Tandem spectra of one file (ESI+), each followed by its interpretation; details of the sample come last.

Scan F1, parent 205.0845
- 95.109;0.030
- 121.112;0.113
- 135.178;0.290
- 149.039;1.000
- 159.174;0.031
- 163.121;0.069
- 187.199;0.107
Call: Best ion formula, uncertain: C12H13O3+. RT 1362 s.

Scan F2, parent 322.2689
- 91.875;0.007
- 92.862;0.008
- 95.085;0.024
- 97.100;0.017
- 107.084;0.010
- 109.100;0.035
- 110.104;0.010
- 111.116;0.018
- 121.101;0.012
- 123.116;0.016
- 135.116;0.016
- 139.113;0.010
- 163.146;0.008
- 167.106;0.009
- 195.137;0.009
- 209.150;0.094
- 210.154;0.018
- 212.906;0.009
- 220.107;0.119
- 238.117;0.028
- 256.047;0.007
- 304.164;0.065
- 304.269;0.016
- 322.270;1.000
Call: The ion is C18H37NNaO2+. Another ion of the same compound would help confirm this. RT 1365 s.

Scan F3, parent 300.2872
- 95.085;0.097 "C7H11+"
- 97.100;0.045 "C7H13+"
- 109.100;0.065 "C8H13+"
- 123.116;0.044 "C9H15+"
- 137.132;0.024
- 140.143;0.027
- 239.235;0.070 "C16H31O+ loss of C2H7NO"
- 270.278;0.048 "C17H36NO+ loss of CH2O"
- 272.295;0.044
- 282.278;0.305 "C18H36NO+ loss of H2O"
- 282.313;0.025
- 283.262;0.765 "C18H35O2+ loss of NH3"
- 300.288;1.000 "precursor"
Call: Tentatively Palmitoylethanolamide, CCCCCCCCCCCCCCCC(=O)NCCO or a related isomer (C18H37NO2, [M+H]+). Confidence 0.59. RT 1362 s.
Ranked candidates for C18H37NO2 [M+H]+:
- 0.59 Palmitoylethanolamide, CCCCCCCCCCCCCCCC(=O)NCCO
- 0.03 2-aminoethyl hexadecanoate, CCCCCCCCCCCCCCCC(=O)OCCN
- 0.38 something else

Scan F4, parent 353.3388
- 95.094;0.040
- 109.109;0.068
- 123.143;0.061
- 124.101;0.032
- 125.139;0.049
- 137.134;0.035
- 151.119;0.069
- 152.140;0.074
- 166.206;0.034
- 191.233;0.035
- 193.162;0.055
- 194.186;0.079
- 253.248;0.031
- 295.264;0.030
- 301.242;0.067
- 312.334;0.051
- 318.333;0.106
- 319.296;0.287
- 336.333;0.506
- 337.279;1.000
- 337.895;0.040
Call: The ion is C23H45O2+. This scan alone may not settle the call. Some main peaks are unassigned, so the spectrum may be mixed. RT 1348 s.

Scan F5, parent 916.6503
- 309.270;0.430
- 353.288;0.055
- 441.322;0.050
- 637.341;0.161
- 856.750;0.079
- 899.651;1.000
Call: Best ion formula, uncertain: C46H94NO16+. This scan alone may not settle the call. Confidence 0.86. RT 1367 s.

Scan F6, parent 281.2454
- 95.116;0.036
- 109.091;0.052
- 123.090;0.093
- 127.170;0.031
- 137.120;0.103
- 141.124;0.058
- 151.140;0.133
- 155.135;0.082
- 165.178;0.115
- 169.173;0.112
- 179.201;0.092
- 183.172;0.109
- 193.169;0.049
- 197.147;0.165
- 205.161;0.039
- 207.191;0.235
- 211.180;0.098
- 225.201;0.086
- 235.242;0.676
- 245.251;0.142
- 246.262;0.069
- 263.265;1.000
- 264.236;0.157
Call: The ion is C18H33O2+. This scan alone may not settle the call. Some main peaks are unassigned, so the spectrum may be mixed. RT 1332 s.

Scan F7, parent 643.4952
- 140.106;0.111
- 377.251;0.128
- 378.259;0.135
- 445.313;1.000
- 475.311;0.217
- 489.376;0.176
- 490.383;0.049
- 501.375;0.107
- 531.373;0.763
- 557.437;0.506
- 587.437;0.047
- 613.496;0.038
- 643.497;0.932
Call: Fragments with one fitting formula: 140.106 C8H14NO+. Tentative formulas, best first: C34H67N4O7+ (94% of fragment height). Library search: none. RT 1349 s.

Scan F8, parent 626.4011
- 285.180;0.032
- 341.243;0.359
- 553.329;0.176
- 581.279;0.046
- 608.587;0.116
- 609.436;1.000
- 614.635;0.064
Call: The ion is C37H56NO7+. This scan alone may not settle the call. Some main peaks are unassigned, so the spectrum may be mixed. RT 1330 s.

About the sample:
Source: Homo sapiens
MS platform: LTQ Orbitrap Velos
Material: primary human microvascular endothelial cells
Time: 24 h
Extract: MPLEx chloroform phase (lipids)
Treatment: mock infection
Method: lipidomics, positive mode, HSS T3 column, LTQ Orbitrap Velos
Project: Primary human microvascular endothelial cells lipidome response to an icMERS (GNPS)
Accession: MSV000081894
